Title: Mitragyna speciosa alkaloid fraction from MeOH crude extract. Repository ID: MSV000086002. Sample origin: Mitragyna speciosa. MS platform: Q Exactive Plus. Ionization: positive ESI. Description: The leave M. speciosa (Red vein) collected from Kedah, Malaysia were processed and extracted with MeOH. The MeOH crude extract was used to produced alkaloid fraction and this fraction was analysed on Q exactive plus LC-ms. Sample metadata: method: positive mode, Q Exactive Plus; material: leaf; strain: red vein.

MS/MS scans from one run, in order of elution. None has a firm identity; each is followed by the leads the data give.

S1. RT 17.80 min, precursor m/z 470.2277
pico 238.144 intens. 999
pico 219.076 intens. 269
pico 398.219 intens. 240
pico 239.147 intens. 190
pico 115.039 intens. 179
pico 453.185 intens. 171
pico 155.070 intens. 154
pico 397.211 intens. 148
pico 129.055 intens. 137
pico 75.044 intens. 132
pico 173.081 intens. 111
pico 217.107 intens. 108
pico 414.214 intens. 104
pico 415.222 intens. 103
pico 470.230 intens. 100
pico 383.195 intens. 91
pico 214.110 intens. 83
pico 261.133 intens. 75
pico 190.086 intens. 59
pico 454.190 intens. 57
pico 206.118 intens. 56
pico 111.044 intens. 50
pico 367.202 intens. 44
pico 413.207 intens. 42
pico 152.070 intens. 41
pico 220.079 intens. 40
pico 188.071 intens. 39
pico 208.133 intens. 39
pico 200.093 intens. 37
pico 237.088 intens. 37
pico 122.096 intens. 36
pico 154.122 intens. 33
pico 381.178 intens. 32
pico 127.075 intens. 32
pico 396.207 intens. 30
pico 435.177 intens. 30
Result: Best ion formula, uncertain: C25H32N3O6+.
Peak formulas, by exact mass: m/z 75.044 C3H7O2+; m/z 111.044 C6H7O2+; m/z 115.039 C5H7O3+; m/z 129.055 C6H9O3+; m/z 152.070 C8H10NO2+; m/z 155.070 C8H11O3+; m/z 173.081 C8H13O4+; m/z 190.086 C11H12NO2+; m/z 206.118 C12H16NO2+; m/z 217.107 C10H17O5+; m/z 219.076 C11H11N2O3+; m/z 238.144 C13H20NO3+; m/z 261.133 C12H21O6+; m/z 367.202 C22H27N2O3+; m/z 383.195 C22H27N2O4+; m/z 397.211 C23H29N2O4+; m/z 398.219 C23H30N2O4+•; m/z 413.207 C23H29N2O5+; m/z 414.214 C23H30N2O5+•; m/z 415.222 C23H31N2O5+; m/z 470.230 C25H32N3O6+ (precursor)

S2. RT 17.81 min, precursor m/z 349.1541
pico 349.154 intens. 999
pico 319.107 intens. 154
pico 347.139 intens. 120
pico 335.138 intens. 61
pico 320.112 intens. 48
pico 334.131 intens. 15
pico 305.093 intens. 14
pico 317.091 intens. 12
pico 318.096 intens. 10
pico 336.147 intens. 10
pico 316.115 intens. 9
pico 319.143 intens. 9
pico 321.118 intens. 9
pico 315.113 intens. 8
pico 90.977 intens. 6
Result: Ion C21H21N2O3+, likely [M+H]+ of C21H20N2O3; structure open.
Peak formulas, by exact mass: m/z 305.093 C18H13N2O3+; m/z 315.113 C20H15N2O2+; m/z 319.107 C19H15N2O3+; m/z 319.143 C20H19N2O2+; m/z 335.138 C20H19N2O3+; m/z 349.154 C21H21N2O3+ (precursor)

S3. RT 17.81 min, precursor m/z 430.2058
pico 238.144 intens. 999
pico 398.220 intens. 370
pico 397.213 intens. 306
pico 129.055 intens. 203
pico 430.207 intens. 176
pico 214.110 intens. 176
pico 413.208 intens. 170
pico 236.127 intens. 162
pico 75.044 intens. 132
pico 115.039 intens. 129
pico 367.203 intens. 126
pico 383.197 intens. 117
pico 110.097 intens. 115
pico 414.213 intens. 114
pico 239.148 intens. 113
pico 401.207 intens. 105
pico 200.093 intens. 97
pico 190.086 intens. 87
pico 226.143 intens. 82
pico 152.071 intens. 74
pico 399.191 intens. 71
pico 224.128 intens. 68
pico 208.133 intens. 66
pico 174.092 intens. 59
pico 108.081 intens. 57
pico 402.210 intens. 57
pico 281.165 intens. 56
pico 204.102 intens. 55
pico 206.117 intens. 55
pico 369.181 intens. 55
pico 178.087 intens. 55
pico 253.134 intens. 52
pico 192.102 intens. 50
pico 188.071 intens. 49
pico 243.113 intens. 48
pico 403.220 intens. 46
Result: Ion C23H29N2O6+, likely [M+H]+ of C23H28N2O6; structure open. The selected precursor is its M+1 isotope peak.

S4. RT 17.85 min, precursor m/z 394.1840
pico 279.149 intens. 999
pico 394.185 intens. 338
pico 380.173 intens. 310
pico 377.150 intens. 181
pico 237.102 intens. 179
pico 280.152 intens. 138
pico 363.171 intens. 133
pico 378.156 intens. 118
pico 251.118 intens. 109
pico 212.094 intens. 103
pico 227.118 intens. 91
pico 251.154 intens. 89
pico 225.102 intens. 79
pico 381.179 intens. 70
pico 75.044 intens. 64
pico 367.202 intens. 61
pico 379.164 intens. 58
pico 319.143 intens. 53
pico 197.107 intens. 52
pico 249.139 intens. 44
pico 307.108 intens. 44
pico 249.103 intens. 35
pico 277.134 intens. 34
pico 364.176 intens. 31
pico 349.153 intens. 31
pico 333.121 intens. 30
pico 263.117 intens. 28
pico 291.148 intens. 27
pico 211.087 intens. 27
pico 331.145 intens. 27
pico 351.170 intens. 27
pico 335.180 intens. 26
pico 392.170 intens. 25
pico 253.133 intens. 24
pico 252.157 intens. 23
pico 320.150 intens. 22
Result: Best ion formula, uncertain: C23H25N2O4+. The selected precursor is its M+1 isotope peak.

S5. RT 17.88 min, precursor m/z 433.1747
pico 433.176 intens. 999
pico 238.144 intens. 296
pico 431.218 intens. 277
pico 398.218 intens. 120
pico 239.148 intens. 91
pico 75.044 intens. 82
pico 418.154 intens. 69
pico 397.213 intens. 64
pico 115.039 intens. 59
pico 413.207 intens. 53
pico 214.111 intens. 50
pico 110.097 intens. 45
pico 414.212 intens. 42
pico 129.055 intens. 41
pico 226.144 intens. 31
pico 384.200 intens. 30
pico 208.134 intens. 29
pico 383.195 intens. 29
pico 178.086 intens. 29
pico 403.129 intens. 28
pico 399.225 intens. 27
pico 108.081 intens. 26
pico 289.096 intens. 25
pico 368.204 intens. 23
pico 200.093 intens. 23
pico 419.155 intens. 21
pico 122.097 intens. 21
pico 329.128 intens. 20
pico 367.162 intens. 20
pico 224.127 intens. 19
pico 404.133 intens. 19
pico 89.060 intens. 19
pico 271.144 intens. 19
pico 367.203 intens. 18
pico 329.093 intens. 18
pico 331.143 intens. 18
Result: Best ion formula, uncertain: C23H26N2NaO5+. Another ion of the same compound would help confirm this.

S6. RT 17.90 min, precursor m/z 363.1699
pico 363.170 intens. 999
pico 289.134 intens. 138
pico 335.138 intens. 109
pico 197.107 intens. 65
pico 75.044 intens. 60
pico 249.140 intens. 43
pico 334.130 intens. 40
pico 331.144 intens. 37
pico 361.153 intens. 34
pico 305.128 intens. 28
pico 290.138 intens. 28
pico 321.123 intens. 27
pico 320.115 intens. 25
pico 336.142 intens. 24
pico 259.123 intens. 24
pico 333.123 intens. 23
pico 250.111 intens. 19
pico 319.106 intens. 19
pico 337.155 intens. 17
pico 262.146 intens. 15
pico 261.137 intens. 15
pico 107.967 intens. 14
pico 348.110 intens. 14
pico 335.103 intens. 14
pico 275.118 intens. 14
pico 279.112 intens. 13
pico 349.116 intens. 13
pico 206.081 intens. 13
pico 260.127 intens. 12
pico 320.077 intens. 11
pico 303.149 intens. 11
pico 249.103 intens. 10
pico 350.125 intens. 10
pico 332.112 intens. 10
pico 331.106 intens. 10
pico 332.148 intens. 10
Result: Ion C22H23N2O3+, likely [M+H]+ of C22H22N2O3; structure open.
Peak formulas, by exact mass: m/z 75.044 C3H7O2+; m/z 197.107 C13H13N2+; m/z 206.081 C11H12NO3+; m/z 249.103 C16H13N2O+; m/z 249.140 C17H17N2+; m/z 250.111 C16H14N2O+•; m/z 259.123 C18H15N2+; m/z 261.137 C18H17N2+; m/z 262.146 C18H18N2+•; m/z 275.118 C18H15N2O+; m/z 279.112 C17H15N2O2+; m/z 289.134 C19H17N2O+; m/z 303.149 C20H19N2O+; m/z 305.128 C19H17N2O2+; m/z 319.106 C19H15N2O3+; m/z 320.115 C19H16N2O3+•; m/z 321.123 C19H17N2O3+; m/z 331.144 C21H19N2O2+; m/z 333.123 C20H17N2O3+; m/z 334.130 C20H18N2O3+•; m/z 335.138 C20H19N2O3+; m/z 337.155 C20H21N2O3+; m/z 363.170 C22H23N2O3+ (precursor)

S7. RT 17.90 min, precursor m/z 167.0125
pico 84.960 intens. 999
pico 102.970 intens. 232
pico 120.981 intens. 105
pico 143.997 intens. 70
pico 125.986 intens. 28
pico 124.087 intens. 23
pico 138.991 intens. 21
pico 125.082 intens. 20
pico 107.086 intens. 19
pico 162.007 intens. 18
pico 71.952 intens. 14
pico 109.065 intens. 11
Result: Likely inorganic or metal-containing ion.

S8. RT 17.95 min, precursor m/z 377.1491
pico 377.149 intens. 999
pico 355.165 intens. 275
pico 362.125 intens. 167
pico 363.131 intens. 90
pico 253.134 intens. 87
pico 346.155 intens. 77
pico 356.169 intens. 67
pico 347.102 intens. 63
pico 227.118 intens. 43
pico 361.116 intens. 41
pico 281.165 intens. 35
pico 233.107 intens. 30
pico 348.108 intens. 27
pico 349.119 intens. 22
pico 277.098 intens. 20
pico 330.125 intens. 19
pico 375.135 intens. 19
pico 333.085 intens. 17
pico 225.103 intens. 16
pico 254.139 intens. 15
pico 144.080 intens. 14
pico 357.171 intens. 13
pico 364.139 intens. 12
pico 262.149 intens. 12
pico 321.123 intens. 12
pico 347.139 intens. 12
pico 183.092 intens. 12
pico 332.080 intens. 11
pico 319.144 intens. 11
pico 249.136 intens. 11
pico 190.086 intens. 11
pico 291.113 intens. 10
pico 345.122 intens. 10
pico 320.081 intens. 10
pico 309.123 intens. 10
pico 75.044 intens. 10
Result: Ion formula C22H21N2O4+; adduct and structure open. May be an in-source fragment.
